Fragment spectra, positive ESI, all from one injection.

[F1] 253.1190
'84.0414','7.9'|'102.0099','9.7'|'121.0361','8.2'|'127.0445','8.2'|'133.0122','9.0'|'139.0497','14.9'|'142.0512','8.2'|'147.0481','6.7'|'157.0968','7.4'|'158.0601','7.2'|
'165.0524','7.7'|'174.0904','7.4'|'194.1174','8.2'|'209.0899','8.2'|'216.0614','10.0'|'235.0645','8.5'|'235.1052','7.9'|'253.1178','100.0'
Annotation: Best ion formula, uncertain: C12H17N2O4+. This scan alone may not settle the call. Retention 31 s.

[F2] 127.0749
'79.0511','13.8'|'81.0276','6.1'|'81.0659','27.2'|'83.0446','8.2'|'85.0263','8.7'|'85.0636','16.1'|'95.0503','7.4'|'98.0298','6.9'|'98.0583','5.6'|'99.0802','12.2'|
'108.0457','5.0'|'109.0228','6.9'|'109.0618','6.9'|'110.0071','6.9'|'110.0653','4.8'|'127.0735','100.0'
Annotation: Precursor loses CO to 99.0802, C2H2O to 85.0636. Small ions: 99.0802 C6H11O+. No formula scored well. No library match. Retention 33 s.

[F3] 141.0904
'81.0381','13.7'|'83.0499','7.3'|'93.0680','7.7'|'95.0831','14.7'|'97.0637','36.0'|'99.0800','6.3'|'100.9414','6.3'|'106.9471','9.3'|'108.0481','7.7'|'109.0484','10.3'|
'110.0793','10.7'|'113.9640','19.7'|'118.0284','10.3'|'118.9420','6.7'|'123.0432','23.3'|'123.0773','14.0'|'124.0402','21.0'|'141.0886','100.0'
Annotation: Precursor loses C2H2O to 99.0800. Small ions: 83.0499 C5H7O+. No formula scored well. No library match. Retention 33 s.

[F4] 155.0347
'77.9934','3.1'|'93.0326','5.4' (C6H5O+ (CH2O3 lost))|'95.0491','12.0'|'97.0267','4.4'|'99.0394','3.6'|'109.0657','3.9'|'111.0423','12.0'|'127.0355','3.1'|'128.1053','4.6'|'131.0482','4.4'|
'131.9668','3.2'|'132.0433','3.6'|'137.0237','100.0' (C7H5O3+ (H2O lost))|'138.0233','4.7'|'139.0348','3.2'|'139.0696','3.2'|'155.0340','60.4' (C7H7O4+ (precursor))
Annotation: Likely formula C7H6O4 ([M+H]+, ion C7H7O4+). This scan alone may not settle the call. Estimated probability 0.83. Retention 36 s.

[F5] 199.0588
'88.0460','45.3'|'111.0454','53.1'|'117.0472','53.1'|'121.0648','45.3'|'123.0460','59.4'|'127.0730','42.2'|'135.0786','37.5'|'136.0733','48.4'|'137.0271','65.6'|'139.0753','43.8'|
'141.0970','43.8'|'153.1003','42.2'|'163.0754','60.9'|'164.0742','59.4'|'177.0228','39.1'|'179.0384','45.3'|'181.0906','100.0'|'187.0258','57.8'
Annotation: Small ions: 121.0648 C8H9O+. No formula scored well. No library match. Retention 37 s.

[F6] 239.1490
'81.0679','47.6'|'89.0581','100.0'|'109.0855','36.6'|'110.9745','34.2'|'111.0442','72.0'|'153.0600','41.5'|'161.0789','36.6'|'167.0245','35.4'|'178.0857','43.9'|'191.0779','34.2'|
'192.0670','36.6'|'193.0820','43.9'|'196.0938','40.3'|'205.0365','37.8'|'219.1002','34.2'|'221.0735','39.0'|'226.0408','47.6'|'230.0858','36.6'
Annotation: Composition C10H23O6+; not identified further. This scan alone may not settle the call. Retention 38 s.

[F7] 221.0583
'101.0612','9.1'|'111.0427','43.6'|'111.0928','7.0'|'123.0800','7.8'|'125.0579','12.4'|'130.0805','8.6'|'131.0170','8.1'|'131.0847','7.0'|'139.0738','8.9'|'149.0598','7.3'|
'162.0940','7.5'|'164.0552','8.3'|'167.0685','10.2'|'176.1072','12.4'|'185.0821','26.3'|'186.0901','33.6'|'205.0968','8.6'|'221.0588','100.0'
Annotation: Best ion formula, uncertain: C10H10ClN4+. This scan alone may not settle the call. Retention 39 s.

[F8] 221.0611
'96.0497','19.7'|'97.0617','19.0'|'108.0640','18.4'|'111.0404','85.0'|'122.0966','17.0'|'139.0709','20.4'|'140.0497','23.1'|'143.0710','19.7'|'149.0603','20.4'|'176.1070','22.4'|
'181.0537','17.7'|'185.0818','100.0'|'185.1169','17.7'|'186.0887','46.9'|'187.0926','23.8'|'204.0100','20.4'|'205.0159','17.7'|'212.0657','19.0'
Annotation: Small ions: 143.0710 C7H11O3+. No formula scored well. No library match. Retention 39 s.

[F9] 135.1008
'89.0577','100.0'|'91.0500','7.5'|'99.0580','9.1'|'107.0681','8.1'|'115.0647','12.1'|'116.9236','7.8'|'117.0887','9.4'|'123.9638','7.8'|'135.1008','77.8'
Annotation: Composition C6H15O3+; not identified further. This scan alone may not settle the call. Much of the strong signal is not assigned to this ion. Retention 42 s.

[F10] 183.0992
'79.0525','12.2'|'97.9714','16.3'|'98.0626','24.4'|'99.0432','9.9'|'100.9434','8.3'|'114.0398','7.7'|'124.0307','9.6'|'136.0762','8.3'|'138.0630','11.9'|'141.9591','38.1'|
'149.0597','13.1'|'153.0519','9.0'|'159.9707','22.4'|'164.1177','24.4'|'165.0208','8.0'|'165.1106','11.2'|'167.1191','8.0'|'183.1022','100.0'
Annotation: Reads as inorganic or metal-containing ion. This scan alone may not settle the call. Estimated probability 0.75. Retention 43 s.

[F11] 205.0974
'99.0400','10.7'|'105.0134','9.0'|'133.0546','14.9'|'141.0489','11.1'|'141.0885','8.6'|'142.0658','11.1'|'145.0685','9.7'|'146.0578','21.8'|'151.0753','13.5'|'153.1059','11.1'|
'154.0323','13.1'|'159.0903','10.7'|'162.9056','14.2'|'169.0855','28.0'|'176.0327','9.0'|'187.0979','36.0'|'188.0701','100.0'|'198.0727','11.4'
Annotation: Likely formula C11H12N2O2 ([M+H]+, ion C11H13N2O2+). Retention 44 s.

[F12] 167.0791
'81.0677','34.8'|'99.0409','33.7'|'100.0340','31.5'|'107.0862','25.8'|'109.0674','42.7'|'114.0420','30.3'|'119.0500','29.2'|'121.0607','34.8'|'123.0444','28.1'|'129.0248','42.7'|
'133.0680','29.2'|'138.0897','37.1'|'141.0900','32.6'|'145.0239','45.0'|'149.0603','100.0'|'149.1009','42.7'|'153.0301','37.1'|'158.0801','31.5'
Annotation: No formula scored well. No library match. Retention 45 s.

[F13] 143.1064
'83.0480','4.0'|'83.0843','3.8'|'85.0634','15.7'|'96.0879','2.1'|'97.0994','12.5'|'107.0851','19.8' (C8H11+ (2 H2O lost))|'108.0888','2.5'|'124.0391','4.6'|'125.0958','65.9' (C8H13O+ (H2O lost))|'143.1062','100.0' (C8H15O2+ (precursor))
Annotation: Likely formula C8H14O2 ([M+H]+, ion C8H15O2+). This scan alone may not settle the call. Estimated probability 0.92. Retention 45 s.
Possible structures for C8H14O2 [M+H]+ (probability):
gamma-Octanolactone, CCCCC1CCC(=O)O1 0.09
3,6-Octanedione, CCC(=O)CCC(=O)CC 0.04
6-methylheptane-2,5-dione, CC(=O)CCC(=O)C(C)C 0.03
3-methylheptane-2,6-dione, CC(=O)CCC(C)C(C)=O 0.03
2,5-Octanedione, CCCC(=O)CCC(C)=O 0.03
other 0.78

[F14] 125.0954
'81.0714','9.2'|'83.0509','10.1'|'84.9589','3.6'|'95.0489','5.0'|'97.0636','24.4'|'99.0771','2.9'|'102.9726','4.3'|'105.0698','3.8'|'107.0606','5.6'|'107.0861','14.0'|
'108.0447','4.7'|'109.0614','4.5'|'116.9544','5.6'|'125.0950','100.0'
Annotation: Composition C8H13O+; not identified further. This scan alone may not settle the call. Retention 46 s.

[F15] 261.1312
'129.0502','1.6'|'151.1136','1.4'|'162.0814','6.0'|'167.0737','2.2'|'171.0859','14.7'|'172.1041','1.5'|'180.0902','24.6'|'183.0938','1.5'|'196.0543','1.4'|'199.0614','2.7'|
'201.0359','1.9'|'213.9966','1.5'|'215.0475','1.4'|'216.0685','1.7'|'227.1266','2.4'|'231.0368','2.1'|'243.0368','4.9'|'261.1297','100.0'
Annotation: Composition C10H22NaO6+; not identified further. Another ion of the same compound would help confirm this. Retention 52 s.

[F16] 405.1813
'151.0395','21.2' (C8H7O3+)|'167.0734','30.2' (C12H9N+•)|'180.0905','12.5'|'181.0560','11.3'|'181.0810','14.5'|'188.0668','10.0'|'190.0754','16.7'|'199.0635','60.8' (C12H9NO2+•)|'200.0776','10.9'|'223.1341','30.5'|
'235.0874','18.7' (C15H11N2O+)|'241.1427','18.0'|'243.0793','10.3' (C18H11O+)|'245.0693','100.0' (C13H11NO4+•)|'263.0779','41.5'|'303.0877','21.2' (C19H13NO3+•)|'359.1702','31.5'|'405.1792','13.8' (C24H25N2O4+ (precursor))
Annotation: Best ion formula, uncertain: C24H25N2O4+. This scan alone may not settle the call. Estimated probability 0.80. Retention 52 s.

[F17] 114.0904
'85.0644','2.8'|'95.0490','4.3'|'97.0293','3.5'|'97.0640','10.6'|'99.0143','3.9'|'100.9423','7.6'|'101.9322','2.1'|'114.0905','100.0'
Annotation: Precursor loses NH3 to 97.0640. No formula scored well. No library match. Retention 54 s.

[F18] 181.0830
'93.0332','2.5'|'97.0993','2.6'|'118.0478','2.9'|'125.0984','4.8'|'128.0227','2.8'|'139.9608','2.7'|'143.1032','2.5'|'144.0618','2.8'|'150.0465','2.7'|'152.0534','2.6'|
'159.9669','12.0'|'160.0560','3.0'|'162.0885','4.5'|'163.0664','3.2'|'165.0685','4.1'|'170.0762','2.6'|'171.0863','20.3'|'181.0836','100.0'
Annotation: Best ion formula, uncertain: C8H14NaO3+. This scan alone may not settle the call. Retention 55 s.

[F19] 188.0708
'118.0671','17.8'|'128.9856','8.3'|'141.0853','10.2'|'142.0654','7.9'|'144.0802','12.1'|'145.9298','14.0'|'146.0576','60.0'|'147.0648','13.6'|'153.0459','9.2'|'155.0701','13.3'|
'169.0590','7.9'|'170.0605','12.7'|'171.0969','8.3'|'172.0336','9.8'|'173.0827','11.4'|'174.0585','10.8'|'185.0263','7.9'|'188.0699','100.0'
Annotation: Composition C11H10NO2+; not identified further. Much of the strong signal is not assigned to this ion. Retention 56 s.

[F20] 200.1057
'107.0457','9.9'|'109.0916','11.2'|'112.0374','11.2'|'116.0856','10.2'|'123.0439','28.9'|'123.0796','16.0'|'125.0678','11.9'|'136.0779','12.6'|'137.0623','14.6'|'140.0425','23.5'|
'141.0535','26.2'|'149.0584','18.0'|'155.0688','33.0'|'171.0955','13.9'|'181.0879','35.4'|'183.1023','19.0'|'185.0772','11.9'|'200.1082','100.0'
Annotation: No formula scored well. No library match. Retention 57 s.

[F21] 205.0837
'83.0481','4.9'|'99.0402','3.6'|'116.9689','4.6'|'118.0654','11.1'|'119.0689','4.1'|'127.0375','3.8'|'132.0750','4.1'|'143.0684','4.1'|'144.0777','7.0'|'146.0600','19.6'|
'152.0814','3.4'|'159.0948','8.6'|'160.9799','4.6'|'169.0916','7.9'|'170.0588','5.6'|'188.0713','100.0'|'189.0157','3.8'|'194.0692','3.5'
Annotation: Best ion formula, uncertain: C10H14NaO3+. This scan alone may not settle the call. Much of the strong signal is not assigned to this ion. Retention 58 s.

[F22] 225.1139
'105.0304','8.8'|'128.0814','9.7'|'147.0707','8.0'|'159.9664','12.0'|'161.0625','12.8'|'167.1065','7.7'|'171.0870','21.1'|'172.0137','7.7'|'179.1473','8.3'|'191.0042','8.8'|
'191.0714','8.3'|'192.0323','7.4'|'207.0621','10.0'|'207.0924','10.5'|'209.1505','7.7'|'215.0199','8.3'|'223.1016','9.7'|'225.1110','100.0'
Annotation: No formula scored well. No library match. Retention 59 s.

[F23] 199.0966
'91.0521','8.0'|'107.0471','16.3'|'121.0584','15.2'|'123.0443','19.0' (C7H7O2+ (C3H8O2 lost))|'125.0232','10.2' (C6H5O3+ (C4H10O lost))|'125.0582','11.8'|'137.0563','7.8'|'139.0787','7.5'|'139.1004','9.6'|'140.0468','42.8' (C7H8O3+•)|
'145.0355','8.6'|'148.0522','8.0'|'155.0713','16.8'|'180.1021','11.5'|'181.0857','100.0' (C10H13O3+ (H2O lost))|'182.1175','7.5'|'190.0867','8.3'|'199.0958','48.1' (C10H15O4+ (precursor))
Annotation: Likely formula C10H14O4 ([M+H]+, ion C10H15O4+). Estimated probability 0.74. Retention 59 s.

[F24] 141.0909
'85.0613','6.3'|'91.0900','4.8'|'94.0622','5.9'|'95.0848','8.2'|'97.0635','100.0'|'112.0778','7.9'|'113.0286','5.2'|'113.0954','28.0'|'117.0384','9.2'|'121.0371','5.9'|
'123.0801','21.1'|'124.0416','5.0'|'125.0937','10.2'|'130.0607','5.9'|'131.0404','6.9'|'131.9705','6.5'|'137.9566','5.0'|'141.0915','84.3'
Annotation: Composition C8H13O2+; not identified further. This scan alone may not settle the call. Retention 62 s.

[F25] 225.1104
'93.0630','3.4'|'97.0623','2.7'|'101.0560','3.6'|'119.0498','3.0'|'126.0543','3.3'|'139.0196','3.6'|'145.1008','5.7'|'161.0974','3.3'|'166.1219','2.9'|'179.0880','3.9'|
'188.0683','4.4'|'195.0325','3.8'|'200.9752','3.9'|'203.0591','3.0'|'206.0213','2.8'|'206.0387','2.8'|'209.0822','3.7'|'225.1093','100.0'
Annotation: Best ion formula, uncertain: C10H18NaO4+. This scan alone may not settle the call. Retention 63 s.
